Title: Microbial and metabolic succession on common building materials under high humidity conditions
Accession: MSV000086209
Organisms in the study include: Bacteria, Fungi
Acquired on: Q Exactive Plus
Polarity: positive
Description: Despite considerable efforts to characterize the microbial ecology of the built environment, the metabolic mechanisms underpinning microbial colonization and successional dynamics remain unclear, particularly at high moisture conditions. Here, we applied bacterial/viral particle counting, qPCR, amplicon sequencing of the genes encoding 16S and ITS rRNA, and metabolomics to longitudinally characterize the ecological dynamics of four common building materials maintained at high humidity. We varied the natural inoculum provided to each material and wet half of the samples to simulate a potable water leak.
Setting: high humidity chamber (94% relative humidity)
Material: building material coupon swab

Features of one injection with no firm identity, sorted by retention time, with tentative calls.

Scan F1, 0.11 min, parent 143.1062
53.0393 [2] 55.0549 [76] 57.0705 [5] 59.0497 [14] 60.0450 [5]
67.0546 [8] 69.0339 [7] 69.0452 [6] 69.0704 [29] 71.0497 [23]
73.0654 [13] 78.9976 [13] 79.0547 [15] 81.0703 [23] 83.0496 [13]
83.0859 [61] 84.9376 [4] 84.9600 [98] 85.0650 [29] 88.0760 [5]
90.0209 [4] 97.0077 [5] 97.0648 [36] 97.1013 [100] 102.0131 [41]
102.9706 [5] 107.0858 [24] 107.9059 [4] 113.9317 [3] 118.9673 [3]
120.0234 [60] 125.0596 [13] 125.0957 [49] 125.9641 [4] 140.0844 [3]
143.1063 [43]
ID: Likely formula C8H14O2 ([M+H]+, ion C8H15O2+). (p = 0.79).
Peaks: m/z 55.0549 C4H7+; m/z 57.0705 C4H9+; m/z 59.0497 C3H7O+; m/z 67.0546 C5H7+; m/z 69.0339 C4H5O+; m/z 69.0704 C5H9+; m/z 71.0497 C4H7O+; m/z 73.0654 C4H9O+; m/z 79.0547 C6H7+; m/z 81.0703 C6H9+; m/z 83.0496 C5H7O+; m/z 83.0859 C6H11+; m/z 85.0650 C5H9O+; m/z 97.0648 C6H9O+; m/z 97.1013 C7H13+; m/z 107.0858 C8H11+; m/z 125.0957 C8H13O+; m/z 143.1063 precursor

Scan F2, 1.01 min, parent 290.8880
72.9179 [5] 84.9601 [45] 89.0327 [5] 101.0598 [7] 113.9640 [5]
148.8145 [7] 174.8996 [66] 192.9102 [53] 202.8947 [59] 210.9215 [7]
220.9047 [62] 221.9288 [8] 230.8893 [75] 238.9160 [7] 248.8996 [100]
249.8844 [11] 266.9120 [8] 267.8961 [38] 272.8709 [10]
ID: Likely inorganic or metal-containing ion. (p = 0.80)

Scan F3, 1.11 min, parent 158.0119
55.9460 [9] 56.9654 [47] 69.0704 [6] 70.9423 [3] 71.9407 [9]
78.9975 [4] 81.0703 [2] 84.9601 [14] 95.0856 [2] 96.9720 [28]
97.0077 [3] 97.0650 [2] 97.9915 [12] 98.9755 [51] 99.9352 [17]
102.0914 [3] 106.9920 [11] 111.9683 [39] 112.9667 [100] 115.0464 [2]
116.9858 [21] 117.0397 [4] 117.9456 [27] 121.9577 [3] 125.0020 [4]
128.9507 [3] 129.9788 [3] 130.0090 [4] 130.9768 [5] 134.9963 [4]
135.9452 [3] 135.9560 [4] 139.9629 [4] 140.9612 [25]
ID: Likely inorganic or metal-containing ion. (p = 0.80)
